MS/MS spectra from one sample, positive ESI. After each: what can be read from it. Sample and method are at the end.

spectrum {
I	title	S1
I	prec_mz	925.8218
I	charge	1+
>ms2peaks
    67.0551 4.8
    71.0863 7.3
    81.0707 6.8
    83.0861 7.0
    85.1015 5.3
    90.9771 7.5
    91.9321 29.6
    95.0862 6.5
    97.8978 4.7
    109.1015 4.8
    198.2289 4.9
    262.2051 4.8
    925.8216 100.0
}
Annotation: Ion formula C58H110NaO6+; adduct and structure open. Another ion of the same compound would help confirm this. Elutes at 1050 s.

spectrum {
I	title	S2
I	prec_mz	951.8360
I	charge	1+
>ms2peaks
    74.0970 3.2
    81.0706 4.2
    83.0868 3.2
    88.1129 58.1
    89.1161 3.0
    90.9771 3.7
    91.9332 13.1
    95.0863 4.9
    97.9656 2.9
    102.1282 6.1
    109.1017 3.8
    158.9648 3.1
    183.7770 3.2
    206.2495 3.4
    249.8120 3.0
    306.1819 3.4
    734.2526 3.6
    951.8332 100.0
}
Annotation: Ion formula C60H112NaO6+; adduct and structure open. Another ion of the same compound would help confirm this. Elutes at 1051 s.

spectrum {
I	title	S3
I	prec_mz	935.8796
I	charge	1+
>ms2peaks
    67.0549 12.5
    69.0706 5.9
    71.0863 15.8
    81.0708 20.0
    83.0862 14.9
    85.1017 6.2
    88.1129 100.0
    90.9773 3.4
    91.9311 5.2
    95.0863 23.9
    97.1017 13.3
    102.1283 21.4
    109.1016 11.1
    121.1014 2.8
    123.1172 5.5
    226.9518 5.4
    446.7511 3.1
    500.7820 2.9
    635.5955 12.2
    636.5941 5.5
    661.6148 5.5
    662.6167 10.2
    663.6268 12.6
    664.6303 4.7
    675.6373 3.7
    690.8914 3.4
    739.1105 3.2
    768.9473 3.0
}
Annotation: Ion formula C59H116NO6+; adduct and structure open. Likely class: Glycerolipids. What was isolated is the M+1 isotope of that ion. Elutes at 1053 s.

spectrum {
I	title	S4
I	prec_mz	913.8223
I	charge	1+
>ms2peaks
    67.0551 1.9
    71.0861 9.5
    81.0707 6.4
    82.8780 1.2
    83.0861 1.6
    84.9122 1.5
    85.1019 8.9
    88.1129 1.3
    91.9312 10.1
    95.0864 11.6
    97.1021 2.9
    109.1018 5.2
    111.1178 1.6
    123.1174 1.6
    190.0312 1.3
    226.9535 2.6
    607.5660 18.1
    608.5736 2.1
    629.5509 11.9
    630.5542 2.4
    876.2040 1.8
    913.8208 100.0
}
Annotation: Best ion formula, uncertain: C57H110NaO6+. Elutes at 1055 s.
Assigned peaks: 913.8208 precursor; 629.5509 C39H74NaO4+; 123.1174 C9H15+; 111.1178 C8H15+; 109.1018 C8H13+; 97.1021 C7H13+; 95.0864 C7H11+; 85.1019 C6H13+; 83.0861 C6H11+; 81.0707 C6H9+; 71.0861 C5H11+; 67.0551 C5H7+

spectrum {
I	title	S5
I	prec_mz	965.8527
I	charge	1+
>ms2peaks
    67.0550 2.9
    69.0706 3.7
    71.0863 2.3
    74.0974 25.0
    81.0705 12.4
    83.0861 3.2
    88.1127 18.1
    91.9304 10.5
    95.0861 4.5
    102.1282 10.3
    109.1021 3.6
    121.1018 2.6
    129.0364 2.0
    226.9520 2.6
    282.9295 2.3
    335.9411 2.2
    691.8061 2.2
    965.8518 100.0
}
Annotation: Ion formula C61H114NaO6+; adduct and structure open. Another ion of the same compound would help confirm this. Elutes at 1056 s.

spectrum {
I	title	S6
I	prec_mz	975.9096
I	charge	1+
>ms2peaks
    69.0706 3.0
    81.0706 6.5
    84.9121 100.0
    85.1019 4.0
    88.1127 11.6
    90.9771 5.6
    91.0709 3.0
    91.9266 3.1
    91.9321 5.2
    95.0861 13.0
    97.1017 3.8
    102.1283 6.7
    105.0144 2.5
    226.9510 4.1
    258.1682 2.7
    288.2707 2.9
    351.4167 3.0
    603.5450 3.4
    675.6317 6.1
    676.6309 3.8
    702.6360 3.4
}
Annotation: Ion formula C61H119N2O6+; adduct and structure open. Another ion of the same compound would help confirm this. Much of the strong signal is not assigned to this ion. Elutes at 1058 s.

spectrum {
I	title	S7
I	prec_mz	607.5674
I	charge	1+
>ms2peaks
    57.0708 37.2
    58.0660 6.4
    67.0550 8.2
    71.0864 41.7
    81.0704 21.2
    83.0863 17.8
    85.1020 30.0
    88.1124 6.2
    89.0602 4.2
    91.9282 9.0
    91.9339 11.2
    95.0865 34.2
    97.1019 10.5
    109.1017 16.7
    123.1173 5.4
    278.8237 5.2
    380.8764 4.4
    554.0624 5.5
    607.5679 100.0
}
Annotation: C39H75O4+; most likely C39H76O5 as [M+H-H2O]+. No structure assigned. Likely class: Glycerolipids. Elutes at 1059 s.
Assigned peaks: 607.5679 precursor; 123.1173 C9H15+; 109.1017 C8H13+; 97.1019 C7H13+; 95.0865 C7H11+; 85.1020 C6H13+; 83.0863 C6H11+; 81.0704 C6H9+; 71.0864 C5H11+; 67.0550 C5H7+; 57.0708 C4H9+

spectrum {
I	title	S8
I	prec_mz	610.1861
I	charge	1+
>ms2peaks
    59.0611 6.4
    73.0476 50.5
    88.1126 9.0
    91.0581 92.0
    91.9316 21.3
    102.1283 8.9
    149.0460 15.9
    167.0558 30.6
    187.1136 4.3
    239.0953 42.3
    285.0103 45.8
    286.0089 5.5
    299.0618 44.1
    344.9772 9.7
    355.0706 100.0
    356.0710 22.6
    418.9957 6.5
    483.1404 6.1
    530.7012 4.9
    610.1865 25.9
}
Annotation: Reads as siloxane background ion. Elutes at 1059 s.

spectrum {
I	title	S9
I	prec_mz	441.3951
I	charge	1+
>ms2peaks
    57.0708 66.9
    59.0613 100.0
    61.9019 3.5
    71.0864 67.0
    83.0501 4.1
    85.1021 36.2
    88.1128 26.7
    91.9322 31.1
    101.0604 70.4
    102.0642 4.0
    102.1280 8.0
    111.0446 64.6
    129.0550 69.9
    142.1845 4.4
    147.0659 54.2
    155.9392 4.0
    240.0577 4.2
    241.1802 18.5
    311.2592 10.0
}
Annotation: C27H53O4+; most likely C27H52O4 as [M+H]+. No structure assigned. Likely class: Fatty Acyls. Elutes at 1060 s.
Ranked candidates for C27H52O4 [M+H]+: 0.14 CCCCCCCCCCCCCOC(=O)CCCCC(=O)OCCCCCCCC (in silico); 0.86 something else
Assigned peaks: 311.2592 C19H35O3+; 241.1802 C14H25O3+; 147.0659 C6H11O4+; 129.0550 C6H9O3+; 111.0446 C6H7O2+; 101.0604 C5H9O2+; 85.1021 C6H13+; 83.0501 C5H7O+; 71.0864 C5H11+; 57.0708 C4H9+

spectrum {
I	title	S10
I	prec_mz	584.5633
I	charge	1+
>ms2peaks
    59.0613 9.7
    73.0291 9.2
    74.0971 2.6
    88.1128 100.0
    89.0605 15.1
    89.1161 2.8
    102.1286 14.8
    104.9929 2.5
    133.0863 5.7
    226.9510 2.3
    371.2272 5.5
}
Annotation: Fragments with one fitting formula: 102.1286 C6H16N+, 89.0605 C4H9O2+, 88.1128 C5H14N+, 73.0291 C3H5O2+. Often a marker: 89.0605 (polyethylene glycol unit); isomers are possible. Tentative formulas, best first: C36H74NO4+ (score 0.63, explains 59%). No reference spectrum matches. Elutes at 1062 s.

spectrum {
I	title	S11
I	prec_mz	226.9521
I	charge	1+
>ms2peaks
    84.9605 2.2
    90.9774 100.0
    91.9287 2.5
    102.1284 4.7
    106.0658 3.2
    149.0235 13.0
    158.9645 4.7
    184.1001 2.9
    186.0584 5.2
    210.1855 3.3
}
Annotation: Reads as salt cluster ion (C3HO4F3Na3+). Elutes at 1065 s.

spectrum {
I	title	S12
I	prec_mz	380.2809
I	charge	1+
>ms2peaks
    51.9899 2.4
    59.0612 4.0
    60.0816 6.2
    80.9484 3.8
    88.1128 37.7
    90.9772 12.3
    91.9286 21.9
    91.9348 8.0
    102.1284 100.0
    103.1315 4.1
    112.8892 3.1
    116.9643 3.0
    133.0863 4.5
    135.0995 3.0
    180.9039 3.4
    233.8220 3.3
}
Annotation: Fragments with one fitting formula: 102.1284 C6H16N+, 88.1128 C5H14N+, 60.0816 C3H10N+. Tentative formulas, best first: C22H38NO4+ (score 0.46, explains 43%). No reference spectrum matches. Elutes at 1066 s.

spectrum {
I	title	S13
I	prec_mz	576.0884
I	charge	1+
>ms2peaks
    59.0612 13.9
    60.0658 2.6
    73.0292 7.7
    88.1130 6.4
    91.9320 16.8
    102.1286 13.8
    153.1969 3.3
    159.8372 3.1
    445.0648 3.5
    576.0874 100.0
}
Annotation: Fragments with one fitting formula: 102.1286 C6H16N+, 88.1130 C5H14N+, 73.0292 C3H5O2+, 59.0612 C2H7N2+. Formula: undetermined. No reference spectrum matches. Elutes at 1067 s.

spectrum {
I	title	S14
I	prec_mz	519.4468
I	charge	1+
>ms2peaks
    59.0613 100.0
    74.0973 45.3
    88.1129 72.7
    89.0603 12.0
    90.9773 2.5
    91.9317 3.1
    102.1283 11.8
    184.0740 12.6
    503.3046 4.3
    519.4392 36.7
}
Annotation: Fragments with one fitting formula: 102.1283 C6H16N+, 89.0603 C4H9O2+, 88.1129 C5H14N+, 74.0973 C4H12N+, 59.0613 C2H7N2+. Formula: undetermined. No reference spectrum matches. Elutes at 1067 s.

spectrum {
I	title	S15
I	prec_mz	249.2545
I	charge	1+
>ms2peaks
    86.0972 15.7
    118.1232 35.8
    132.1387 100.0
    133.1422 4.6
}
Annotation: Fragments with one fitting formula: 132.1387 C7H18NO+, 118.1232 C6H16NO+. Formula: undetermined. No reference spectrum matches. Elutes at 1068 s.

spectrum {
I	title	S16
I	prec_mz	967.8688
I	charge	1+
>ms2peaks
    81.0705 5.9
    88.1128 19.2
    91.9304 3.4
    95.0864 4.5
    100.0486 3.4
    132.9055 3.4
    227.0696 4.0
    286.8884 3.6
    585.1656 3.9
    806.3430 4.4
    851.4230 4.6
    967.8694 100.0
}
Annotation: A weak lead: HexCer 52:2;O2, C58H111NO8, [M+NH4]+. Elutes at 1071 s.

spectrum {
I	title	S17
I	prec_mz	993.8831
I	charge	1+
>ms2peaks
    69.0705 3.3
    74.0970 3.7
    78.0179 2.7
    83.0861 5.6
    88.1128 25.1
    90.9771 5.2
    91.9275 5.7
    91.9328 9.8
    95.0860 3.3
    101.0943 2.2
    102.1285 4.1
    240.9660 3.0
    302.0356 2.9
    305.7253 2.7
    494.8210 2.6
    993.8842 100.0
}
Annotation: Ion formula C63H118NaO6+; adduct and structure open. Another ion of the same compound would help confirm this. Elutes at 1072 s.

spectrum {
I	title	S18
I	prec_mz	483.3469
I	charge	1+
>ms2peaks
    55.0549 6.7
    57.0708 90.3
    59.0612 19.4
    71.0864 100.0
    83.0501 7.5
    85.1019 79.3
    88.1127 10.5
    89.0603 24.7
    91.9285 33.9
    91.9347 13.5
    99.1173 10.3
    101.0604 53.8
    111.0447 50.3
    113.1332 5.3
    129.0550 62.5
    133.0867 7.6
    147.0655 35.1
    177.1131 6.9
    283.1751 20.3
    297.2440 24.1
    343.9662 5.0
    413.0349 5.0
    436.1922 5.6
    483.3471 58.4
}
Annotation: [M+Na]+ of C29H48O4; a weak lead is 2-O-(8-methylnonyl) 1-O-undecyl benzene-1,2-dicarboxylate, CCCCCCCCCCCOC(=O)c1ccccc1C(=O)OCCCCCCCC(C)C or something close to it. Another ion of the same compound would help confirm this. Elutes at 1083 s.
Assigned peaks: 483.3471 precursor; 147.0655 C6H11O4+; 129.0550 C6H9O3+; 113.1332 C8H17+; 111.0447 C6H7O2+; 101.0604 C5H9O2+; 99.1173 C7H15+; 85.1019 C6H13+; 83.0501 C5H7O+; 71.0864 C5H11+; 57.0708 C4H9+; 55.0549 C4H7+

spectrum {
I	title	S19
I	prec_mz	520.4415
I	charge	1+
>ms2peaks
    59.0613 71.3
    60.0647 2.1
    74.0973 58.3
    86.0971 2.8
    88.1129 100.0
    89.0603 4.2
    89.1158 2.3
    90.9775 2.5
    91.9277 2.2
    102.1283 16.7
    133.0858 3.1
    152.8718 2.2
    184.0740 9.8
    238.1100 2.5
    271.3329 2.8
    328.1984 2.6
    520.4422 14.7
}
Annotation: Fragments with one fitting formula: 102.1283 C6H16N+, 88.1129 C5H14N+, 74.0973 C4H12N+, 59.0613 C2H7N2+. Formula: undetermined. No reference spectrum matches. Elutes at 1086 s.

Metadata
Source: Homo sapiens
Mass spectrometer: Q-Exactive
Preparation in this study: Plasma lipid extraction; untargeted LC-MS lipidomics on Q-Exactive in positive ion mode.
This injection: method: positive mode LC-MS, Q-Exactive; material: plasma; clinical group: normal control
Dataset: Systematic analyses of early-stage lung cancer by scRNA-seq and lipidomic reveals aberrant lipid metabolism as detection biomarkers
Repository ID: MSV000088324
